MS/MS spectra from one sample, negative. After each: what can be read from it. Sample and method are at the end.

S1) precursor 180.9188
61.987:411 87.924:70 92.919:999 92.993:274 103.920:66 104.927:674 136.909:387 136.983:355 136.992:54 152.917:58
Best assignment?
Reads as inorganic or metal-containing ion. The spectrum may be mixed. tR 4.2 min. Collision energy 30.

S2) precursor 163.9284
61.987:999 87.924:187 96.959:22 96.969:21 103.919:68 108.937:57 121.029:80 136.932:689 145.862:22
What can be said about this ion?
Reads as inorganic or metal-containing ion. tR 4.2 min. Collision energy 30.

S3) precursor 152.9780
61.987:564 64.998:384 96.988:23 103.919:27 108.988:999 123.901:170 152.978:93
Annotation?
Reads as inorganic or metal-containing ion. tR 4.2 min. Collision energy 30.

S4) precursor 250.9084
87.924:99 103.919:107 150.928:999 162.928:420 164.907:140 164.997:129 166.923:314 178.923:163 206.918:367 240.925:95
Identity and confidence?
Reads as inorganic or metal-containing ion. tR 4.3 min. Collision energy 30.

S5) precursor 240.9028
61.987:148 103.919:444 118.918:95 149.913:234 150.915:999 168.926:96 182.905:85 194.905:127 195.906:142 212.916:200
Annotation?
Reads as inorganic or metal-containing ion. The spectrum may be mixed. tR 4.3 min. Collision energy 30.

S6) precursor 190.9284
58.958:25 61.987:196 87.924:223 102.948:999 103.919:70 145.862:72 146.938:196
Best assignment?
Reads as inorganic or metal-containing ion. tR 4.3 min. Collision energy 30.

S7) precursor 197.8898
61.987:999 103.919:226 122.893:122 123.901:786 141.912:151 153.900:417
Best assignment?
Reads as inorganic or metal-containing ion. tR 4.3 min. Collision energy 30.

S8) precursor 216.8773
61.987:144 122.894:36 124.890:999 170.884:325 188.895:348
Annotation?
Reads as inorganic or metal-containing ion. tR 4.3 min. Collision energy 30.

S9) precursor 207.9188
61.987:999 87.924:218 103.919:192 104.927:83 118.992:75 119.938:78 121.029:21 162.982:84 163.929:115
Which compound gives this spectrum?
Reads as inorganic or metal-containing ion. tR 4.3 min. Collision energy 30.

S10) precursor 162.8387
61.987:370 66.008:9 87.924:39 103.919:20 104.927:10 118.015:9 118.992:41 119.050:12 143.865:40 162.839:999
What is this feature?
Reads as inorganic or metal-containing ion. tR 4.3 min. Collision energy 30.

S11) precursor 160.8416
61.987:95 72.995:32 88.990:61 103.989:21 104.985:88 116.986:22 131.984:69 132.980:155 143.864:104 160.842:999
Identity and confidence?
Reads as inorganic or metal-containing ion. tR 4.3 min. Collision energy 30.

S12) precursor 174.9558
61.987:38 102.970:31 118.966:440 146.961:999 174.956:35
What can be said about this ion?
Reads as inorganic or metal-containing ion. tR 4.3 min. Collision energy 30.

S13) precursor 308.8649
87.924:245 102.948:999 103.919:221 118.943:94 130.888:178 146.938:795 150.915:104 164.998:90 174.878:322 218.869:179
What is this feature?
Reads as inorganic or metal-containing ion. tR 4.3 min. Collision energy 30.

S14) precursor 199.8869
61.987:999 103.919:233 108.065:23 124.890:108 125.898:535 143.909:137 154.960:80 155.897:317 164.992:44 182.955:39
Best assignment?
Reads as inorganic or metal-containing ion. tR 4.3 min. Collision energy 30.

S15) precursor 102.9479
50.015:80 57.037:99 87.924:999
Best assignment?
Reads as inorganic or metal-containing ion. This scan alone may not settle the call. tR 4.3 min. Collision energy 30.

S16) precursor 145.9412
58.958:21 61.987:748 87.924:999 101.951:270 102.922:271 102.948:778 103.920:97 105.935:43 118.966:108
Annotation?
Reads as inorganic or metal-containing ion. tR 4.3 min. Collision energy 30.

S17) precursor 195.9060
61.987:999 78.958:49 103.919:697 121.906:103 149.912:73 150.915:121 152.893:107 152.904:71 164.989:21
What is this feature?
Reads as inorganic or metal-containing ion. The spectrum may be mixed. tR 4.3 min. Collision energy 30.

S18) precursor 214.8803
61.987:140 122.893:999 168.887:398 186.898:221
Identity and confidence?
Reads as inorganic or metal-containing ion. tR 4.3 min. Collision energy 30.

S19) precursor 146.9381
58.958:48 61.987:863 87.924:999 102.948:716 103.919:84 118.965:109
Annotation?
Reads as inorganic or metal-containing ion. tR 4.3 min. Collision energy 30.

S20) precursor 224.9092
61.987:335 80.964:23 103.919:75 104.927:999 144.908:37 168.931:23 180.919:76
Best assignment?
Reads as inorganic or metal-containing ion. tR 4.3 min. Collision energy 30.

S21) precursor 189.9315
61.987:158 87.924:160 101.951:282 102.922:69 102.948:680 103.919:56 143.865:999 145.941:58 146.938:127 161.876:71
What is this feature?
Reads as inorganic or metal-containing ion. The spectrum may be mixed. tR 4.3 min. Collision energy 30.

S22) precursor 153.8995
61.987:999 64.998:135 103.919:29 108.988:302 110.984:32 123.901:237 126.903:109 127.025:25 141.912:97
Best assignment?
Reads as inorganic or metal-containing ion. tR 4.3 min. Collision energy 30.

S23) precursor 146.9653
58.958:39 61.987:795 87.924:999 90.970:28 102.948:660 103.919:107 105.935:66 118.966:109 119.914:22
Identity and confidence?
Reads as inorganic or metal-containing ion. The spectrum may be mixed. tR 4.3 min. Collision energy 30.

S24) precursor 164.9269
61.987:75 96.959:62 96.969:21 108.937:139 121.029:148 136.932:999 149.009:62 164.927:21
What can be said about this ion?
Reads as inorganic or metal-containing ion. tR 4.3 min. Collision energy 30.

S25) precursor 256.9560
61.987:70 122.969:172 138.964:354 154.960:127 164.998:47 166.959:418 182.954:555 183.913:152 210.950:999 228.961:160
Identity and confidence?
Reads as inorganic or metal-containing ion. tR 4.3 min. Collision energy 30.

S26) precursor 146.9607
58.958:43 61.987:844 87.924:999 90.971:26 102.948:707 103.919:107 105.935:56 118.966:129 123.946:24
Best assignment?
Reads as inorganic or metal-containing ion. The spectrum may be mixed. tR 4.3 min. Collision energy 30.

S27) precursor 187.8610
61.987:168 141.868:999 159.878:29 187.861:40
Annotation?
Reads as inorganic or metal-containing ion. tR 4.3 min. Collision energy 30.

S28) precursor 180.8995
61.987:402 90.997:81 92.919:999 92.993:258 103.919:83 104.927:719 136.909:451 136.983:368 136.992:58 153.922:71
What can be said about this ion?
Reads as inorganic or metal-containing ion. The spectrum may be mixed. tR 4.3 min. Collision energy 30.

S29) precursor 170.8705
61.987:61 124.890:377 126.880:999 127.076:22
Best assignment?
Reads as inorganic or metal-containing ion. The spectrum may be mixed. tR 4.3 min. Collision energy 30.

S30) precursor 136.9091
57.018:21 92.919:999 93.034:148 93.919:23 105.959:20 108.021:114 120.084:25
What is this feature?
Mass differences fit CO2 to 92.919. tR 4.3 min. Collision energy 30.

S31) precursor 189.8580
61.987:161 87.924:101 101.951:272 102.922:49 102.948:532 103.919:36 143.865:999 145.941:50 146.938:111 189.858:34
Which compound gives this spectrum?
Reads as inorganic or metal-containing ion. tR 4.4 min. Collision energy 30.

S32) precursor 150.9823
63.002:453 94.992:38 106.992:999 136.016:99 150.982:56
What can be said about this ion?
Mass differences fit CO2 to 106.992. Best ion formula, uncertain: C2H3N2O4S-. tR 4.4 min. Collision energy 30.

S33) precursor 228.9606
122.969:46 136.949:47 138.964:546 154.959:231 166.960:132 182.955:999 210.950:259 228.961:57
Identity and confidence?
Reads as inorganic or metal-containing ion. tR 4.4 min. Collision energy 30.

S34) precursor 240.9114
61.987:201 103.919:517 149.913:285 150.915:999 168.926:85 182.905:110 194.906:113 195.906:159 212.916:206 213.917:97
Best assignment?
Reads as inorganic or metal-containing ion. tR 4.4 min. Collision energy 30.

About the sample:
Organism: Homo sapiens
MS platform: Thermo Q Exactive Orbitrap
Time: 24 h
Strain: 5637 bladder cancer cell line
Method: negative mode, reversed phase
Material: cultured cells
Sample: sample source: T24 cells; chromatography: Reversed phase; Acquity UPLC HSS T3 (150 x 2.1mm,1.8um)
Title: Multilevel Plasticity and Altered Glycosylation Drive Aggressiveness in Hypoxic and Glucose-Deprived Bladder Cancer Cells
